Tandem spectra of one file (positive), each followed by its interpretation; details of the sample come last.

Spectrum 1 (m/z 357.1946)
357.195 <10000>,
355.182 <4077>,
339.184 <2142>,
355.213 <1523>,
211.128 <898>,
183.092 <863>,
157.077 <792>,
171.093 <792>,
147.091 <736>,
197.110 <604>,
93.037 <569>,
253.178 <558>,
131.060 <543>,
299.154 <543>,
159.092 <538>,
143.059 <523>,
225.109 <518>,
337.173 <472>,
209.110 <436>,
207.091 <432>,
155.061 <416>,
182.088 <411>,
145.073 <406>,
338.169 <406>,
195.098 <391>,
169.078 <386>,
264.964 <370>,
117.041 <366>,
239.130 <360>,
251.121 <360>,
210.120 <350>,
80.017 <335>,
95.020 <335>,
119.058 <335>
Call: Precursor loses H2O to 339.184. Fragments with one fitting formula: 159.092 C10H11N2+. No confident formula. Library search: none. Eluted at 97 s.

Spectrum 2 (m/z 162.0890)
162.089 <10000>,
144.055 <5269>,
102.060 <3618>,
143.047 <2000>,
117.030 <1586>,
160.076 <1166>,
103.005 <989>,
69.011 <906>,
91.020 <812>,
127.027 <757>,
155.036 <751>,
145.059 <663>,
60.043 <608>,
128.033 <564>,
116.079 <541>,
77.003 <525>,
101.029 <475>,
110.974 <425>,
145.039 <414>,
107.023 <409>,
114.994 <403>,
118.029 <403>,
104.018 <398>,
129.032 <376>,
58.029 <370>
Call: Precursor loses C2H7N to 117.030. Fragments with one fitting formula: 58.029 C2H4NO+. No confident formula. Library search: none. Eluted at 18 s.

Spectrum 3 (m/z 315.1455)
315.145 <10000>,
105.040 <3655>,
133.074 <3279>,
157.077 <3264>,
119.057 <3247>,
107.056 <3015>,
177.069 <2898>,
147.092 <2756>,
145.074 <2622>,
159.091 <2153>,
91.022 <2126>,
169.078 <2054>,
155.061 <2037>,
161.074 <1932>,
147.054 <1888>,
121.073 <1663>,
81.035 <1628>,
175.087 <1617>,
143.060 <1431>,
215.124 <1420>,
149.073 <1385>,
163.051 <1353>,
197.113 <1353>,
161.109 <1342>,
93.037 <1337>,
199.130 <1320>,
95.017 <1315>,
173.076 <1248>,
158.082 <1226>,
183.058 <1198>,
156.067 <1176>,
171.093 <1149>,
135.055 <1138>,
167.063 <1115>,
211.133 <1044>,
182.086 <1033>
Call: Fragments with one fitting formula: 159.091 C10H11N2+, 155.061 C10H7N2+, 147.092 C9H11N2+. Commonly read as 159.091 (tryptophan immonium), though other structures fit. No confident formula. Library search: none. Eluted at 61 s.

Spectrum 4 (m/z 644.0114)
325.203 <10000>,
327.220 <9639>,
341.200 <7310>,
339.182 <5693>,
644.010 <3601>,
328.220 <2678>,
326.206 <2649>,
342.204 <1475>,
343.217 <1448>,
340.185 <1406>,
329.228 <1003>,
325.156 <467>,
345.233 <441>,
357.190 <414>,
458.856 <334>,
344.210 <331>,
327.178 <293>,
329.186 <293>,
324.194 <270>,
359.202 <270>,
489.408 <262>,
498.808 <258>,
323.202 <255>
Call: Reads as inorganic or metal-containing ion. This scan alone may not settle the call. Estimated probability 0.78. Eluted at 1 s.

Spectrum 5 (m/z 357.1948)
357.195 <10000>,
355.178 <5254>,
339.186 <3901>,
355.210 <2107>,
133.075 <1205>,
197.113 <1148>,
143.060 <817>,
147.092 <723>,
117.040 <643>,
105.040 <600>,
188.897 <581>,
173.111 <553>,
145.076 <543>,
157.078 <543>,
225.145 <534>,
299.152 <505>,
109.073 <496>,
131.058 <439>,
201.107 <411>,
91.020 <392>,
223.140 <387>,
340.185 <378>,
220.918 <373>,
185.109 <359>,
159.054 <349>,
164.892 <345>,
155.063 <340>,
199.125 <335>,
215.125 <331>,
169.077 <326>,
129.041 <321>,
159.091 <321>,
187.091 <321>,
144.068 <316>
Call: Fragments with one fitting formula: 147.092 C9H11N2+, 145.076 C9H9N2+, 133.075 C8H9N2+. No confident formula. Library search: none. Eluted at 98 s.

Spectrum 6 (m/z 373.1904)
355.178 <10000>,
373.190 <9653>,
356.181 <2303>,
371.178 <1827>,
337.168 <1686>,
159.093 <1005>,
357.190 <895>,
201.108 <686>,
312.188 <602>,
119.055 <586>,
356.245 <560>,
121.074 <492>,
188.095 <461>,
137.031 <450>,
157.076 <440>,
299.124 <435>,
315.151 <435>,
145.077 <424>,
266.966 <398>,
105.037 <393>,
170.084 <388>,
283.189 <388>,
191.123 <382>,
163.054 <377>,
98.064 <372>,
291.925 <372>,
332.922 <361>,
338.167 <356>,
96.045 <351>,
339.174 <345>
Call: Precursor loses H2O to 355.178, 2 H2O to 337.168. No confident formula. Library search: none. Eluted at 40 s.

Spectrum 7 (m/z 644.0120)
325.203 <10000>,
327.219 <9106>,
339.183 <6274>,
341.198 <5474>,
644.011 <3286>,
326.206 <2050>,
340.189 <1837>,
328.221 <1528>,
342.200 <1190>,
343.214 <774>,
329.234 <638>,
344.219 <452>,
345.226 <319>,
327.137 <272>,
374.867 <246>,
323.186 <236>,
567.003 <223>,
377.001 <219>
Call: Reads as inorganic or metal-containing ion. This scan alone may not settle the call. Estimated probability 0.76. Eluted at 6 s.

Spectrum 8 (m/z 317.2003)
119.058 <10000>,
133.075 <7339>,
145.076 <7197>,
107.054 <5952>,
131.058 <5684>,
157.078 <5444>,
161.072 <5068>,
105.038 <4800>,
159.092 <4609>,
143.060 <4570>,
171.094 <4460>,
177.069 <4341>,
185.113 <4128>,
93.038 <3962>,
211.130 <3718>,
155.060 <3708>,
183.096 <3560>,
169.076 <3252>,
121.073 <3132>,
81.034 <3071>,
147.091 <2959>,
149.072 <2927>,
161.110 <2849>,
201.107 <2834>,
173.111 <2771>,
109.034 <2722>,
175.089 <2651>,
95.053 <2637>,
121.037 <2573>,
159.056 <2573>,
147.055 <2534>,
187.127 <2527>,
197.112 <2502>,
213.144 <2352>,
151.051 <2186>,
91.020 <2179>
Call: Fragments with one fitting formula: 159.092 C10H11N2+, 145.076 C9H9N2+, 143.060 C9H7N2+. Commonly read as 159.092 (tryptophan immonium), though other structures fit. No confident formula. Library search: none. Eluted at 66 s.

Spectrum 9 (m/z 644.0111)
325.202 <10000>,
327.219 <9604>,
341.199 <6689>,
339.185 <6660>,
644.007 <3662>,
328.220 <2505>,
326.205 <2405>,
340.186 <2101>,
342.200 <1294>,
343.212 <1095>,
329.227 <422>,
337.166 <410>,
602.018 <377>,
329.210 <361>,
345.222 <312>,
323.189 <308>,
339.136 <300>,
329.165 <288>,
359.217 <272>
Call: Reads as inorganic or metal-containing ion. This scan alone may not settle the call. Estimated probability 0.78. Eluted at 3 s.

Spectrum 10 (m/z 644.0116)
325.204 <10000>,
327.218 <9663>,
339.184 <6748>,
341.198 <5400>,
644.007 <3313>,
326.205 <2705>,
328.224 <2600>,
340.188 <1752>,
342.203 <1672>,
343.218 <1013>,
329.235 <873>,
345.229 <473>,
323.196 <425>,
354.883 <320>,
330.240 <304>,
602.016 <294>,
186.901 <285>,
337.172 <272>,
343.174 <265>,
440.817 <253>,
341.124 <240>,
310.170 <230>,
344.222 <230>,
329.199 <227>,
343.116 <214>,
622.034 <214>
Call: Reads as inorganic or metal-containing ion. This scan alone may not settle the call. Estimated probability 0.77. Eluted at 7 s.

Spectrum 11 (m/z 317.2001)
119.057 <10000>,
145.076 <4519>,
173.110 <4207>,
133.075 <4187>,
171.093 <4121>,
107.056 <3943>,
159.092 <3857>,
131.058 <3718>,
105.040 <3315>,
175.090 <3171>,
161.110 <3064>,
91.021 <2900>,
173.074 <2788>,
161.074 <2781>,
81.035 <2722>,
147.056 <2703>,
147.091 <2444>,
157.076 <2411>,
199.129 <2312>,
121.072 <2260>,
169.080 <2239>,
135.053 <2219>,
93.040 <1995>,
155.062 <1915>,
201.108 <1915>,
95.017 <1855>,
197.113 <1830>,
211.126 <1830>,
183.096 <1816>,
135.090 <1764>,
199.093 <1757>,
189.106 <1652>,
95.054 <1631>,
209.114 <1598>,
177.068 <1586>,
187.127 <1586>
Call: Fragments with one fitting formula: 159.092 C10H11N2+, 157.076 C10H9N2+, 145.076 C9H9N2+. Commonly read as 159.092 (tryptophan immonium), though other structures fit. No confident formula. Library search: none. Eluted at 2 s.

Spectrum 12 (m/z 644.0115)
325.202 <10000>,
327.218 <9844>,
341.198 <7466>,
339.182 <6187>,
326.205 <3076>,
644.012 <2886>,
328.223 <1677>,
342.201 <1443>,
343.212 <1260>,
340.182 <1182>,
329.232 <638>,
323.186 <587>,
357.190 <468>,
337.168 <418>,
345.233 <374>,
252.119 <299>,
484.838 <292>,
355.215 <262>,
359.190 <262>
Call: Reads as inorganic or metal-containing ion. This scan alone may not settle the call. Estimated probability 0.78. Eluted at 4 s.

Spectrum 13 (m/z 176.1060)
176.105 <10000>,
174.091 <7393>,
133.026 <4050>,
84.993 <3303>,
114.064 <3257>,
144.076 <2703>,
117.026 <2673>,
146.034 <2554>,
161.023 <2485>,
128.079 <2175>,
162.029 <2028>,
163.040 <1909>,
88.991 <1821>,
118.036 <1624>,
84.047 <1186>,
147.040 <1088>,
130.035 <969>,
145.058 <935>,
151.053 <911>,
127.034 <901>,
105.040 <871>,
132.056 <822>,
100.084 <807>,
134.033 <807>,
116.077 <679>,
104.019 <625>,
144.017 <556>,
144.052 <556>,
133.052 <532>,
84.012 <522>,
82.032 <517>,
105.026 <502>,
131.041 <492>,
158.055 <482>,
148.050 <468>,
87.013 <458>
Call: Fragments with one fitting formula: 132.056 C7H6N3+. No confident formula. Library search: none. Eluted at 18 s.

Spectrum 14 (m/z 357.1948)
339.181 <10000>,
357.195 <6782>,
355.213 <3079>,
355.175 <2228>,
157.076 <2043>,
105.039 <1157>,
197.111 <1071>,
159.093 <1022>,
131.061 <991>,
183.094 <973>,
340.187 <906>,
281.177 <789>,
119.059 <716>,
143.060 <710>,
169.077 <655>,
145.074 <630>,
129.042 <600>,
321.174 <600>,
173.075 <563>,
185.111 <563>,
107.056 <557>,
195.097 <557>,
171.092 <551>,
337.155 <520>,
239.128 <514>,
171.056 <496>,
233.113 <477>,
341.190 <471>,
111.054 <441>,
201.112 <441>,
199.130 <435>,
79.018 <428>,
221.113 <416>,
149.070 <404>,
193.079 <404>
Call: Fragments with one fitting formula: 157.076 C10H9N2+, 143.060 C9H7N2+. No confident formula. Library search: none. Eluted at 104 s.

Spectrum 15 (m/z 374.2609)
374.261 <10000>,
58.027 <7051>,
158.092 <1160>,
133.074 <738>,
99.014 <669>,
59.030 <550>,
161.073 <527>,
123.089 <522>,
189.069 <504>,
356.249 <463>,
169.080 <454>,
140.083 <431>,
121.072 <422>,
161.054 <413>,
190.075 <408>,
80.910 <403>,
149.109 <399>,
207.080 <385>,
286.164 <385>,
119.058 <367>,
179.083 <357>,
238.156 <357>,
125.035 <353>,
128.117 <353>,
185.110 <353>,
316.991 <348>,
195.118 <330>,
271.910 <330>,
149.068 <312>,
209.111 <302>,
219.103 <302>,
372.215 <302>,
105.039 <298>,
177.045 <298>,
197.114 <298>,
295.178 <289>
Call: Fragments with one fitting formula: 158.092 C6H12N3O2+, 125.035 C5H5N2O2+. No confident formula. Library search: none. Eluted at 23 s.

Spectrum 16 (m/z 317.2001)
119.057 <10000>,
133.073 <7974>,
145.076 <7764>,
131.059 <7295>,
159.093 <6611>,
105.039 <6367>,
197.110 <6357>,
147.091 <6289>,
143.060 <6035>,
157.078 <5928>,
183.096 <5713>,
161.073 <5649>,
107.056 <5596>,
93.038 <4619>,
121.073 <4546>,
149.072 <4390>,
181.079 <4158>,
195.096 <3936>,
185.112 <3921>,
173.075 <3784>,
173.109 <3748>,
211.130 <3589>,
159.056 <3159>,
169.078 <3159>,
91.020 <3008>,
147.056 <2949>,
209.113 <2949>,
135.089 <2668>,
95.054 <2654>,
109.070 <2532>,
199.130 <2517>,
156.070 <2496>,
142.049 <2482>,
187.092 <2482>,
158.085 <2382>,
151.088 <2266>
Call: Fragments with one fitting formula: 145.076 C9H9N2+, 143.060 C9H7N2+. No confident formula. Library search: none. Eluted at 104 s.

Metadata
Organism or sample type: Sarcophyton glaucum
Instrument: maXis
Study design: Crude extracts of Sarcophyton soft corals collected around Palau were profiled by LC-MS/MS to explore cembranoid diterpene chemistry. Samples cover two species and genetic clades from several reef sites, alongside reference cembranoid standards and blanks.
Preparation in this study: Dried coral extracted with dichloromethane-methanol (1:1); reverse phase C18 LC, ESI positive, maXis QTOF; technical replicates and duplicate injections; internal standard added.
This injection: material: soft coral crude extract; latitude and longitude as deposited: 7.27 N, 134.53 E; setting: Short Drop-Off; method: C18 reverse phase, ESI positive, maXis; extract: dichloromethane-methanol (1:1); strain: S. glaucum clade F
Study: Sarcophyton coral samples from Palau
Repository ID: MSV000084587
